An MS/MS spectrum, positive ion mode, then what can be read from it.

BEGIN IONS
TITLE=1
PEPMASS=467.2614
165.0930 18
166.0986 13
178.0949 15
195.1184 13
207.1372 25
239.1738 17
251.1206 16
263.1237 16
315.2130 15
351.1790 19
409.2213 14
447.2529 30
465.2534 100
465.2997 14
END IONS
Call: Tentative composition C23H40NaO8+. This spectrum alone may not be enough to confirm it. Retention time: 3.6 min.

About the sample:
Sample origin: Homo sapiens
Instrument: maXis
Preparation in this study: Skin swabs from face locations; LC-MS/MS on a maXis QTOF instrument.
Run details: time: day 14, 24 hours after use; material: facial skin swab; treatment: Colgate facial cleanser
Project: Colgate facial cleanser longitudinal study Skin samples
Tags: Facial cleanser, skin, temporal
Repository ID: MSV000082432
